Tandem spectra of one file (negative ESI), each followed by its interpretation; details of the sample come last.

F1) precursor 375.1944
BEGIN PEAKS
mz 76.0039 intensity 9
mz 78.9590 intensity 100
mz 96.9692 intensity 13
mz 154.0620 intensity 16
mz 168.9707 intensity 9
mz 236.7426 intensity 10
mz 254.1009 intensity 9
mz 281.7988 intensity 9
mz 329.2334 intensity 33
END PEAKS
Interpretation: Ion C18H32O6P-, likely [M-H]- of C18H33O6P; structure open. A better scan would help confirm this. RT 60 s. Energy setting: 30.
Fragment ions: 78.9590 O3P- | 96.9692 H2O4P-

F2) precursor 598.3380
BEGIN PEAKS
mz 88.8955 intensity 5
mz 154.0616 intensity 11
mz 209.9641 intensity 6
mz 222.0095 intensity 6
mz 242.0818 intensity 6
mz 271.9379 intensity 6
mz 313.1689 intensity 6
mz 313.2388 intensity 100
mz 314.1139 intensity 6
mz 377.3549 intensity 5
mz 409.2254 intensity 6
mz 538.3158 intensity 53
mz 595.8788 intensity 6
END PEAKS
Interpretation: Tentative composition C27H53NO11P-. Another ion of the same compound would help confirm this. RT 54 s. Energy setting: 30.
Fragment ions: 242.0818 C14H12NO3- | 313.2388 C18H33O4- | 538.3158 C25H49NO9P-

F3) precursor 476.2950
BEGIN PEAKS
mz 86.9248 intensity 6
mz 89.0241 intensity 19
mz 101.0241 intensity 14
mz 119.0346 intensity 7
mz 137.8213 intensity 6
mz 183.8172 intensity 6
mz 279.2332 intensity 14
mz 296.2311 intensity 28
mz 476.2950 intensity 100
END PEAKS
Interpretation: Ion C24H43O9-, likely [M-H]- of C24H44O9; structure open. Likely class: Fatty Acyls. What was isolated is the M+1 isotope of that ion. RT 58 s. Energy setting: 30.

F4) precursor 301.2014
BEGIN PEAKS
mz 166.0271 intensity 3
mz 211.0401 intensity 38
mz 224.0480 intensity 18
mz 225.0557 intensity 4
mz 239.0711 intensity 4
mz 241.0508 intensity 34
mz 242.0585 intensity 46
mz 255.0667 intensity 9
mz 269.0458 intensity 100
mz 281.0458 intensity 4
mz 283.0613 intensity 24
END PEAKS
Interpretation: Tentative composition C16H29O5-. A better scan would help confirm this. The spectrum may be mixed. RT 53 s. Energy setting: 30.

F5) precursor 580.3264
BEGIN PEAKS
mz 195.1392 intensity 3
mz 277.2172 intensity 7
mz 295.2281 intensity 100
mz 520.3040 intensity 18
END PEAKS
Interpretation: A weak lead: LPC 18:2;O, C26H50NO8P, [M+HCOO]-. RT 59 s. Energy setting: 30.
Fragment ions: 277.2172 C18H29O2- | 295.2281 C18H31O3- | 520.3040 C25H47NO8P-

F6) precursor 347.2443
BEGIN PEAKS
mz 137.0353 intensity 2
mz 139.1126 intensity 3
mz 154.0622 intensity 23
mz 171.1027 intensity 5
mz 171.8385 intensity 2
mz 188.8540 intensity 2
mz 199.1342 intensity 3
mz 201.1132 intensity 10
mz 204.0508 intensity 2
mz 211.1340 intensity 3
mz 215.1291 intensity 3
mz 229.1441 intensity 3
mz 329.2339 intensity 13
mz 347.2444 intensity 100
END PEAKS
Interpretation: Ion C18H35O6-, likely [M-H]- of C18H36O6; structure open. RT 49 s. Energy setting: 30.
Fragment ions: 139.1126 C9H15O- | 171.1027 C9H15O3- | 199.1342 C11H19O3- | 201.1132 C10H17O4- | 215.1291 C11H19O4- | 229.1441 C12H21O4- | 329.2339 C18H33O5- | 347.2444 C18H35O6- precursor
Candidates for C18H36O6 [M-H]-, with the chance of each: 9,10,12,13-Tetrahydroxyoctadecanoic acid, CCCCCC(O)C(O)CC(O)C(O)CCCCCCCC(=O)O: 49% | 9,10,11,12-tetrahydroxyoctadecanoic acid, CCCCCCC(O)C(O)C(O)C(O)CCCCCCCC(=O)O: 6% | not listed: 45%

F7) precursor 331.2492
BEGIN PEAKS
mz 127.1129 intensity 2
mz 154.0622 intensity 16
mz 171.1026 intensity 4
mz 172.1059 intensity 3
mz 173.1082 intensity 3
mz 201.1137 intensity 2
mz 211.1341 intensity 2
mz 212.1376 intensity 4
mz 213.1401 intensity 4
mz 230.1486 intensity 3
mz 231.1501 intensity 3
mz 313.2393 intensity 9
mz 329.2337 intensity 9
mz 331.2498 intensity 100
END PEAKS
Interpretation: Composition C18H35O5-; not identified further. RT 50 s. Energy setting: 30.

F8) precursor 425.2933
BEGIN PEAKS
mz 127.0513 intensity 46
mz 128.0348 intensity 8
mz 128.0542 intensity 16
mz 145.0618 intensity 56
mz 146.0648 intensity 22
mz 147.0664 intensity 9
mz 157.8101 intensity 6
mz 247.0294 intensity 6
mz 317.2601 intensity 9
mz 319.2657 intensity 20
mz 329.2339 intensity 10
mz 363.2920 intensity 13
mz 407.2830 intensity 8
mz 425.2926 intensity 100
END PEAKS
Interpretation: Ion C23H39N2O5-, likely [M-H]- of C23H40N2O5; structure open. What was isolated is the M+2 isotope of that ion. RT 56 s. Energy setting: 30.

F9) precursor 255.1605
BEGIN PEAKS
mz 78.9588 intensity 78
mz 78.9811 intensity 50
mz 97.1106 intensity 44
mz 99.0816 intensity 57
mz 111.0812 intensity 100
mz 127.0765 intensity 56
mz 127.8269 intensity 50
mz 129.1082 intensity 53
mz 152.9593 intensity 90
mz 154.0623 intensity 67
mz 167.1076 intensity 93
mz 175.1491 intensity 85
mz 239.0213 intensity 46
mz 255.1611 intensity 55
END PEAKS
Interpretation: Tentative composition C14H23O4-. RT 52 s. Energy setting: 30.

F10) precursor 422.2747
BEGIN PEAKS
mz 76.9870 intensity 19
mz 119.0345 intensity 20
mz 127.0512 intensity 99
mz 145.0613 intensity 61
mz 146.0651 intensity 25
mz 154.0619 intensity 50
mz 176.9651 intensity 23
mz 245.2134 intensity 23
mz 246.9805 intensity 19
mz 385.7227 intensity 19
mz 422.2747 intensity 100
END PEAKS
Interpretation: Ion C23H37N2O5-, likely [M-H]- of C23H38N2O5; structure open. Likely class: Carboxylic acids and derivatives. What was isolated is the M+1 isotope of that ion. RT 56 s. Energy setting: 30.

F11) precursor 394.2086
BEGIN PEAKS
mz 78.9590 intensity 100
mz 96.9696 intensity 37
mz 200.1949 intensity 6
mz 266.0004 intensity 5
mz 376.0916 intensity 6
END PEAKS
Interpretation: Ion C18H34O7P-, likely [M-H]- of C18H35O7P; structure open. What was isolated is the M+1 isotope of that ion. RT 51 s. Energy setting: 30.

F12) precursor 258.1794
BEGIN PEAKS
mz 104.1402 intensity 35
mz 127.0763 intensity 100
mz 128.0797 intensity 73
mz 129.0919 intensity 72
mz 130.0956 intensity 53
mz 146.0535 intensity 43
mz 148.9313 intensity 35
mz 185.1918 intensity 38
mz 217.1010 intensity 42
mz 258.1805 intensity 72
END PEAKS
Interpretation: Composition C14H25O4-; not identified further. What was isolated is the M+1 isotope of that ion. RT 56 s. Energy setting: 30.

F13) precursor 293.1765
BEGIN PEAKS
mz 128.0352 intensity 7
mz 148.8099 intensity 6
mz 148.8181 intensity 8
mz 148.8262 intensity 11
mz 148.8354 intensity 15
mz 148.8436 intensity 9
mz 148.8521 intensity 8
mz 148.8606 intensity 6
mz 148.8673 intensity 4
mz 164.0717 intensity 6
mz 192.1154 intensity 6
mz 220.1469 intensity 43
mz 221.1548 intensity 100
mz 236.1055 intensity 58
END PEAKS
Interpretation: Tentative composition C17H25O4-. Another ion of the same compound would help confirm this. RT 47 s. Energy setting: 30.
Fragment ions: 220.1469 C14H20O2-• | 221.1548 C14H21O2- | 236.1055 C13H16O4-•

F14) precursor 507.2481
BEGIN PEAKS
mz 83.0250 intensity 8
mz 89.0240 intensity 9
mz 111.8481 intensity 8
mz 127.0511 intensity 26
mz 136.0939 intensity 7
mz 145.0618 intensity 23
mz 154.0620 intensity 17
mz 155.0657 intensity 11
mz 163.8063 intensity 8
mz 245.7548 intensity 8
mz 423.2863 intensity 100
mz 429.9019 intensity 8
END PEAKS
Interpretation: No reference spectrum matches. No confident formula. RT 58 s. Energy setting: 30.

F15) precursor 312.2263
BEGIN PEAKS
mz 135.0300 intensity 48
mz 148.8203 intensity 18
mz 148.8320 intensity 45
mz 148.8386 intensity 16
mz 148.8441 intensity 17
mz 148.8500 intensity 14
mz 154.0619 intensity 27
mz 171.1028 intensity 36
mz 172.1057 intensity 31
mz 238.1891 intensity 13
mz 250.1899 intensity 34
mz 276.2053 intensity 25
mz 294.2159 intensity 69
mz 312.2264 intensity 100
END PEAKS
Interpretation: Composition C18H31O4-; not identified further. What was isolated is the M+1 isotope of that ion. RT 58 s. Energy setting: 30.

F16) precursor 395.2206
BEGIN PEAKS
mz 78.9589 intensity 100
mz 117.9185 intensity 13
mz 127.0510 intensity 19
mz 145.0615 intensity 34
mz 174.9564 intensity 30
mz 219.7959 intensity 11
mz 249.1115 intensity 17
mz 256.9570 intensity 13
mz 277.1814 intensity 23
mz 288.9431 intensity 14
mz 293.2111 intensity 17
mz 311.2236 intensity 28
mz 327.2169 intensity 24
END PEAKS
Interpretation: Tentative composition C18H36O7P-. The spectrum may be mixed. RT 59 s. Energy setting: 30.

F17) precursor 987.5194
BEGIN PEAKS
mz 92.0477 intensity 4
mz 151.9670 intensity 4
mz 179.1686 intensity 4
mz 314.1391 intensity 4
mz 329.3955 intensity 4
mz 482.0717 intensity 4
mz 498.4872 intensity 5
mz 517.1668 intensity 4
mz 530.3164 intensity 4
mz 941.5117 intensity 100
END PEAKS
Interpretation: Tentative composition C49H79O20-. RT 48 s. Energy setting: 30.
Fragment ions: 517.1668 C33H25O6- | 941.5117 C48H77O18-

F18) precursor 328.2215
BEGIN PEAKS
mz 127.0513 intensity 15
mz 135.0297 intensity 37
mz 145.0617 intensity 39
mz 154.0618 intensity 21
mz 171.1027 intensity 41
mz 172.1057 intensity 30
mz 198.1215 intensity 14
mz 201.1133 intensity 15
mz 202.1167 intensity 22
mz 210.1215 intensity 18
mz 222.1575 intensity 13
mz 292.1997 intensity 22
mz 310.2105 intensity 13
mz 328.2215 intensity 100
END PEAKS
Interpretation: Composition C18H31O5-; not identified further. What was isolated is the M+1 isotope of that ion. RT 51 s. Energy setting: 30.

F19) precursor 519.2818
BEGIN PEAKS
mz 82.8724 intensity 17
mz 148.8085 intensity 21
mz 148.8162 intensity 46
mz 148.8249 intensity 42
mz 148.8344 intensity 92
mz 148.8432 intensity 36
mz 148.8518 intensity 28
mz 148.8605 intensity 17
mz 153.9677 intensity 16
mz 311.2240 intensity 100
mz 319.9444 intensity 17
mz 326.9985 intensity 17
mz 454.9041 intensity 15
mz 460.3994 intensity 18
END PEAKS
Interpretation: Tentative composition C25H43O11-. Some main peaks are unassigned, so the spectrum may be mixed. RT 56 s. Energy setting: 30.

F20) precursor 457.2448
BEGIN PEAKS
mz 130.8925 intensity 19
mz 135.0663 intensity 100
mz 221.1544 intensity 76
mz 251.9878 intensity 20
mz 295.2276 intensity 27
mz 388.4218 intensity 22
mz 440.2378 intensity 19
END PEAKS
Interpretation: Tentative composition C23H37O9-. Another ion of the same compound would help confirm this. RT 59 s. Energy setting: 30.
Fragment ions: 135.0663 C5H11O4- | 221.1544 C14H21O2- | 295.2276 C18H31O3-

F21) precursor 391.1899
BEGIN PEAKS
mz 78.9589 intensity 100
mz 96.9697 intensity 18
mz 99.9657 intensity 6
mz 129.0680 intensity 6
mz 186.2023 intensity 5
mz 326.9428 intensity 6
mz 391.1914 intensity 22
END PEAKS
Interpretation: Tentative composition C18H32O7P-. RT 49 s. Energy setting: 30.
Fragment ions: 78.9589 O3P- | 96.9697 H2O4P- | 391.1914 C18H32O7P- precursor
Candidates for C18H33O7P [M-H]-, with the chance of each: 4-O-phosphono 1-O-tetradecyl (Z)-but-2-enedioate, CCCCCCCCCCCCCCOC(=O)C=CC(=O)OP(=O)(O)O: 12% | not listed: 88%

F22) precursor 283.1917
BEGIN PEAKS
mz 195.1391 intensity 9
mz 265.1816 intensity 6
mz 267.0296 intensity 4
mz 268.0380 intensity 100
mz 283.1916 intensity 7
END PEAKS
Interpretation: Composition C16H27O4-; not identified further. A better scan would help confirm this. Some main peaks are unassigned, so the spectrum may be mixed. The spectrum may be mixed. RT 56 s. Energy setting: 30.

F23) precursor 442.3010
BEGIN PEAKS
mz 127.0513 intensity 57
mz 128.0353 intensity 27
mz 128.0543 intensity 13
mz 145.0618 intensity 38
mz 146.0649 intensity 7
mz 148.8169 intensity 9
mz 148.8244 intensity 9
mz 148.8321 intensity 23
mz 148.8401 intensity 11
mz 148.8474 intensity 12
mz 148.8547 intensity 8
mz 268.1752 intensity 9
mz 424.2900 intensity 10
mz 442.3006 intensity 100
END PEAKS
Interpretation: Ion C23H41N2O6-, likely [M-H]- of C23H42N2O6; structure open. Likely class: Carboxylic acids and derivatives. What was isolated is the M+1 isotope of that ion. RT 51 s. Energy setting: 30.

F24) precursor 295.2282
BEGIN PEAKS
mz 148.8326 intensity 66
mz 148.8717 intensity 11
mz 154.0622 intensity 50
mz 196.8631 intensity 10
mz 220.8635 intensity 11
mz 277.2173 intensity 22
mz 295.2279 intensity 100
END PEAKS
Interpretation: Tentative composition C18H31O3-. A better scan would help confirm this. RT 55 s. Energy setting: 30.

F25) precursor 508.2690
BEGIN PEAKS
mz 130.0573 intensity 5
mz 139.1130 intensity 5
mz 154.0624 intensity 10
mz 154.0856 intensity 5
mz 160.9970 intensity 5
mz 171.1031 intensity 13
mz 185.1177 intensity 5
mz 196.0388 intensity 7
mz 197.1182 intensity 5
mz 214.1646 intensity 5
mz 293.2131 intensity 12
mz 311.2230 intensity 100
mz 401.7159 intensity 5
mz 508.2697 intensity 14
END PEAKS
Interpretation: A weak lead: LPE 18:2;O2, C23H44NO9P, [M-H]-. RT 50 s. Energy setting: 30.
Fragment ions: 139.1130 C9H15O- | 171.1031 C9H15O3- | 185.1177 C10H17O3- | 196.0388 C5H11NO5P- | 197.1182 C11H17O3- | 293.2131 C18H29O3- | 311.2230 C18H31O4- | 508.2697 C23H43NO9P- precursor

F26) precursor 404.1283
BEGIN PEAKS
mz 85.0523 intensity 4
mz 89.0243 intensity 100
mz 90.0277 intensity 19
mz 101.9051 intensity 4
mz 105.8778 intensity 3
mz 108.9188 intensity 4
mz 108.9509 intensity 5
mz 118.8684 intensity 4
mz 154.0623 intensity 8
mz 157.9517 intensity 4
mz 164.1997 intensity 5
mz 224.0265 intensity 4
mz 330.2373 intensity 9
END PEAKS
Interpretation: Composition C17H23O11-; not identified further. What was isolated is the M+1 isotope of that ion. RT 50 s. Energy setting: 30.

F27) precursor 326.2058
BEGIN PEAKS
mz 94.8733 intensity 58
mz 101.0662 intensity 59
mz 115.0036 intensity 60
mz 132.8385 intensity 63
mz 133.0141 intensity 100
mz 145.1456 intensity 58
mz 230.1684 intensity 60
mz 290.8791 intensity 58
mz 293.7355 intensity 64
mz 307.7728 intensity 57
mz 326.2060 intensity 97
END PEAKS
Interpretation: Composition C18H29O5-; not identified further. What was isolated is the M+1 isotope of that ion. RT 56 s. Energy setting: 30.

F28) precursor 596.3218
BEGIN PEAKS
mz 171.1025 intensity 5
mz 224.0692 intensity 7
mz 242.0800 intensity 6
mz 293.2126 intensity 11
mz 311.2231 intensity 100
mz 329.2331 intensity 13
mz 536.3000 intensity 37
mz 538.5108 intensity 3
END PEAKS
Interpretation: A weak lead: LPC 18:2;O2, C26H50NO9P, [M+HCOO]-. RT 50 s. Energy setting: 30.
Fragment ions: 171.1025 C9H15O3- | 224.0692 C7H15NO5P- | 242.0800 C7H17NO6P- | 293.2126 C18H29O3- | 311.2231 C18H31O4- | 329.2331 C18H33O5- | 536.3000 C25H47NO9P-

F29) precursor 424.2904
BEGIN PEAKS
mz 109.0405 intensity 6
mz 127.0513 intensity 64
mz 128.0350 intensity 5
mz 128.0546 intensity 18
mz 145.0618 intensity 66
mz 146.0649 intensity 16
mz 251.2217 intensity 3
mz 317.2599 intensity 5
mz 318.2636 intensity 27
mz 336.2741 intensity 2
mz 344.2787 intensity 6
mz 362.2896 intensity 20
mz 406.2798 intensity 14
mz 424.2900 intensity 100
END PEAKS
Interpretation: Ion C23H39N2O5-, likely [M-H]- of C23H40N2O5; structure open. Likely class: Carboxylic acids and derivatives. What was isolated is the M+1 isotope of that ion. RT 53 s. Energy setting: 30.

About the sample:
Organism: Helicoverpa armigera
MS platform: Thermo Fusion Tribrid Orbitrap
Run details: treatment: artificial diet (control); time: mid response (12-24 h); material: whole larvae; method: negative mode; medium: artificial diet; sample source: Mid
Project: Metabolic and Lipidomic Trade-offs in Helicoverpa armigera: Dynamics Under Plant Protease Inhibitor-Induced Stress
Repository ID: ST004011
